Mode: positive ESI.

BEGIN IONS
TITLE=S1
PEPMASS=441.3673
95.087 2
123.114 2
149.133 5 C11H17+
161.135 2
163.146 2
179.138 2
191.181 4 C14H23+
215.177 3 C16H23+
219.174 2 C15H23O+
235.167 24 C15H23O2+
236.172 5
379.313 2
381.293 6
423.362 6 C30H47O+ (H2O lost)
423.392 3
439.317 3
439.348 3
441.372 100 precursor
END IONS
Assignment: Ion formula C30H49O2+; adduct and structure open. A better scan would help confirm this. Confidence 0.95. Eluted at 13.6 min.

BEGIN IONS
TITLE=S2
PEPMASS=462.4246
81.070 23 C6H9+
109.101 29 C8H13+
121.099 17 C9H13+
123.116 21 C9H15+
135.115 28 C10H15+
137.132 29 C10H17+
149.131 27 C11H17+
163.147 26 C12H19+
175.146 18 C13H19+
177.162 26 C13H21+
191.178 62 C14H23+
203.178 20 C15H23+
217.194 13 C16H25+
259.240 18 C19H31+
409.379 100 C30H49+ (2 H2O + NH3 lost)
410.385 43
427.392 50 C30H51O+ (H2O + NH3 lost)
444.415 15 C30H54NO+ (H2O lost)
END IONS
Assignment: Ion C30H56NO2+, likely [M+NH4]+ of C30H52O2; structure open. A better scan would help confirm this. Confidence 0.76. Eluted at 13.7 min.

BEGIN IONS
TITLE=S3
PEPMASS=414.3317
81.069 12 C6H9+
109.101 20 C8H13+
123.116 14 C9H15+
135.116 10 C10H15+
137.059 100 C8H9O2+
137.132 18 C10H17+
138.062 11
149.132 19 C11H17+
163.074 13 C10H11O2+
163.147 28 C12H19+
177.090 71 C11H13O2+
178.093 16
191.105 30 C12H15O2+
191.178 29 C14H23+
205.120 20 C13H17O2+
205.194 17 C15H25+
397.309 46 C27H41O2+ (NH3 lost)
398.311 17
END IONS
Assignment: Tentatively delta-Tocotrienol, CC(C)=CCCC(C)=CCCC(C)=CCCC1(C)CCc2cc(O)cc(C)c2O1 or a related isomer (C27H40O2, [M+NH4]+). Likely class: Prenol lipids. Confidence 0.69. Eluted at 14.1 min.
Possible structures for C27H40O2 [M+NH4]+ (probability): delta-Tocotrienol, CC(C)=CCCC(C)=CCCC(C)=CCCC1(C)CCc2cc(O)cc(C)c2O1 (13%) | CC(C)=CCCC(C)=CCCC(C)=CCCC1(C)CCc2cc(O)c(C)cc2O1 (5%) | CC(C)=CCCC(C)=CCCC(C)=CCCC1(C)CCc2c(ccc(O)c2C)O1 (4%) | CC(C)=CCCC(C)=CCCC(C)=CCCC1(C)CCc2c(C)ccc(O)c2O1 (3%) | not listed (75%)

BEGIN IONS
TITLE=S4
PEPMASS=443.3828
81.071 28 C6H9+
95.085 40 C7H11+
109.101 38 C8H13+
123.115 22 C9H15+
135.116 25 C10H15+
137.131 33 C10H17+
149.131 23 C11H17+
163.150 28
165.090 31 C10H13O2+
173.133 25 C13H17+
175.149 24 C13H19+
177.125 23 C12H17O+
191.141 26 C13H19O+
193.159 32 C13H21O+
425.374 100 C30H49O+ (H2O lost)
426.380 25
441.371 22
443.384 73 precursor
END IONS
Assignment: Ion formula C30H51O2+; adduct and structure open. A better scan would help confirm this. Confidence 0.94. Eluted at 14.0 min.

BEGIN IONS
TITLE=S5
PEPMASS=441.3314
81.070 19 C6H9+
109.100 17 C8H13+
135.118 13 C10H15+
137.131 14 C10H17+
149.133 27 C11H17+
165.090 100 C10H13O2+
166.093 16
177.092 11 C11H13O2+
191.107 12 C12H15O2+
191.181 13 C14H23+
203.177 11 C15H23+
205.120 26 C13H17O2+
205.197 19 C15H25+
219.139 12 C14H19O2+
231.136 28 C15H19O2+
341.243 15 C23H33O2+
423.326 76 C29H43O2+ (H2O lost)
424.330 27
END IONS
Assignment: Tentatively Vatiquinone, CC(C)=CCCC(C)=CCCC(C)=CCCC(C)(O)CCC1=C(C)C(=O)C(C)=C(C)C1=O or a related isomer (C29H44O3, [M+H]+). Likely class: Prenol lipids. Confidence 0.51. Eluted at 14.0 min.
Possible structures for C29H44O3 [M+H]+ (probability): Vatiquinone, CC(C)=CCCC(C)=CCCC(C)=CCCC(C)(O)CCC1=C(C)C(=O)C(C)=C(C)C1=O (24%) | CC(C)=CCCC(C)=CCCC(C)=CCCC1(C)CCc2c(CO)c(O)c(C)c(C)c2O1 (5%) | 13'-hydroxy-alpha-tocotrienol, CC(=CCCC(C)=CCCC(C)=CCCC1(C)CCc2c(C)c(O)c(C)c(C)c2O1)CO (5%) | CCC(C)=CCCC(C)=CCCC(C)=CCC(C)(O)CCC1=C(C)C(=O)C(C)=C(C)C1=O (3%) | not listed (63%)

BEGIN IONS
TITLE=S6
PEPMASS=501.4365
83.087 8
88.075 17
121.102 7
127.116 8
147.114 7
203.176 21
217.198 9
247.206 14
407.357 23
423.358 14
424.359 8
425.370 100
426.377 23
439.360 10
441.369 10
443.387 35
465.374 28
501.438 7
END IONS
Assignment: Best ion formula, uncertain: C32H57N2O2+. This ion alone may not settle the call. Eluted at 14.0 min.

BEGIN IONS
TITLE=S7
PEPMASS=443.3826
95.088 23
109.101 27 C8H13+
123.117 32 C9H15+
137.133 27 C10H17+
149.129 21
163.148 27 C12H19+
175.149 20 C13H19+
177.127 24 C12H17O+
189.162 21 C14H21+
191.140 25 C13H19O+
191.179 25 C14H23+
193.157 19 C13H21O+
283.239 25 C21H31+
301.250 26 C21H33O+
425.377 69 C30H49O+ (H2O lost)
426.381 25
441.372 20
443.388 100 precursor
END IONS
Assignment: Ion C30H51O2+, likely [M+H]+ of C30H50O2; structure open. A better scan would help confirm this. Confidence 0.74. Eluted at 14.0 min.
Possible structures for C30H50O2 [M+H]+ (probability): 29-Hydroxyfriedelan-3-one, CC1C(=O)CCC2C1(C)CCC1C2(C)CCC2(C)C3CC(C)(CO)CCC3(C)CCC12C (5%) | CERIN, CC1C(=O)C(O)CC2C1(C)CCC1C2(C)CCC2(C)C3CC(C)(C)CCC3(C)CCC12C (4%) | Friedelin 3,4-lactone, CC1OC(=O)CCC2C1(C)CCC1C2(C)CCC2(C)C3CC(C)(C)CCC3(C)CCC12C (3%) | not listed (88%)

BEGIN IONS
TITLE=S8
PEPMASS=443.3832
85.066 26 C5H9O+
95.086 37 C7H11+
109.099 29 C8H13+
123.117 31 C9H15+
137.133 38 C10H17+
147.117 16 C11H15+
149.131 38 C11H17+
151.147 21 C11H19+
163.148 23 C12H19+
173.132 16 C13H17+
175.147 32 C13H19+
177.166 16
191.141 28 C13H19O+
193.157 29 C13H21O+
301.250 31 C21H33O+
425.375 100 C30H49O+ (H2O lost)
426.382 23
443.384 71 precursor
END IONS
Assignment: Ion formula C30H51O2+; adduct and structure open. A better scan would help confirm this. Confidence 0.92. Eluted at 14.0 min.

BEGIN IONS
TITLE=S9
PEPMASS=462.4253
95.085 15 C7H11+
109.101 20 C8H13+
121.100 13 C9H13+
123.115 13 C9H15+
135.116 31 C10H15+
137.132 23 C10H17+
149.131 34 C11H17+
163.147 22 C12H19+
177.163 22 C13H21+
189.162 11 C14H21+
191.178 55 C14H23+
207.174 15 C14H23O+
217.194 13 C16H25+
231.211 13 C17H27+
259.240 11 C19H31+
409.380 100 C30H49+ (2 H2O + NH3 lost)
410.384 36
427.390 33 C30H51O+ (H2O + NH3 lost)
END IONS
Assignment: Ion C30H56NO2+, likely [M+NH4]+ of C30H52O2; structure open. A better scan would help confirm this. Confidence 0.75. Eluted at 13.7 min.

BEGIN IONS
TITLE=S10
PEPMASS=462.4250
95.084 15 C7H11+
109.100 18 C8H13+
121.102 13 C9H13+
135.115 28 C10H15+
137.132 31 C10H17+
149.131 18 C11H17+
163.146 28 C12H19+
177.161 27
189.163 19 C14H21+
191.179 52 C14H23+
207.172 15 C14H23O+
217.193 16 C16H25+
231.207 15
259.239 13 C19H31+
409.381 100 C30H49+ (2 H2O + NH3 lost)
410.388 31
425.374 13
427.393 34 C30H51O+ (H2O + NH3 lost)
END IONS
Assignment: Ion C30H56NO2+, likely [M+NH4]+ of C30H52O2; structure open. A better scan would help confirm this. Confidence 0.82. Eluted at 13.7 min.

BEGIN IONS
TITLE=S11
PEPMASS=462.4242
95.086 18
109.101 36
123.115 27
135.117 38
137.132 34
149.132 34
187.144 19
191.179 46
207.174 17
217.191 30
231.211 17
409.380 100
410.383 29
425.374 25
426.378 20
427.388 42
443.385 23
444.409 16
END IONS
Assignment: Neutral losses: H2O to 444.409, H2O + NH3 to 427.388. By mass alone: 135.117 C10H15+. No formula scored well. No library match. Eluted at 13.7 min.

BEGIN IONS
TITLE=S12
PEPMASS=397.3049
81.071 8 C6H9+
95.084 6 C7H11+
105.070 6 C8H9+
107.048 19 C7H7O+
107.086 4 C8H11+
109.100 7 C8H13+
119.086 6 C9H11+
133.100 5 C10H13+
147.115 14 C11H15+
149.133 5 C11H17+
161.132 5 C12H17+
175.145 5
177.125 30 C12H17O+
195.137 5 C12H19O2+
203.178 100 C15H23+
204.180 14
397.310 20 precursor
END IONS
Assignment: Tentatively delta-Tocotrienol, CC(C)=CCCC(C)=CCCC(C)=CCCC1(C)CCc2cc(O)cc(C)c2O1 or a related isomer (C27H40O2, [M+H]+). A better scan would help confirm this. Confidence 0.56. Eluted at 13.8 min.
Possible structures for C27H40O2 [M+H]+ (probability): delta-Tocotrienol, CC(C)=CCCC(C)=CCCC(C)=CCCC1(C)CCc2cc(O)cc(C)c2O1 (14%) | not listed (86%)

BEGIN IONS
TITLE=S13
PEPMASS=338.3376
83.086 7 C6H11+
95.086 6 C7H11+
97.101 10 C7H13+
109.100 8 C8H13+
111.116 9 C8H15+
114.091 9 C6H12NO+
121.101 5 C9H13+
123.116 5 C9H15+
128.107 5 C7H14NO+
135.116 8 C10H15+
142.122 5 C8H16NO+
149.133 7 C11H17+
163.148 6 C12H19+
268.265 5 C17H34NO+ (C5H10 lost)
303.303 14 C22H39+ (H2O + NH3 lost)
321.313 23 C22H41O+ (NH3 lost)
322.315 7
338.340 100 precursor
END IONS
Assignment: Tentatively the lipid FA 22:1 amide (C22H43NO, [M+H]+). Confidence 0.58. Eluted at 14.1 min.

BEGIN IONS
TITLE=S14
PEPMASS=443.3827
95.085 25 C7H11+
109.100 29 C8H13+
121.100 16 C9H13+
123.116 23 C9H15+
137.133 32 C10H17+
149.132 18 C11H17+
163.147 19 C12H19+
175.144 16
189.161 18
191.141 21 C13H19O+
191.177 32 C14H23+
193.157 16 C13H21O+
203.176 18
301.250 20 C21H33O+
425.375 100 C30H49O+ (H2O lost)
426.377 28
441.366 15
443.384 79 precursor
END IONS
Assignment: Best ion formula, uncertain: C30H51O2+. A better scan would help confirm this. Confidence 0.74. Eluted at 14.0 min.

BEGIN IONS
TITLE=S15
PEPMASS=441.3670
81.069 2 C6H9+
109.097 2
121.096 1
133.105 2
147.114 2
149.128 2
175.149 2 C13H19+
189.160 2
191.180 2 C14H23+
205.198 1
235.169 22 C15H23O2+
236.174 2
381.299 4
423.354 3
424.371 3
425.373 3
439.312 2
441.371 100 precursor
END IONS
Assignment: Ion formula C30H49O2+; adduct and structure open. A better scan would help confirm this. Confidence 0.95. Eluted at 13.6 min.

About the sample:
MS platform: Maxis II q-TOF
Preparation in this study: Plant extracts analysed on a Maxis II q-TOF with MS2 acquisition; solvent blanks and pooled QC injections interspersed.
This injection: run type: pooled QC
Project: Various plant parts
Keywords: Euphorbia, LC-MS
Repository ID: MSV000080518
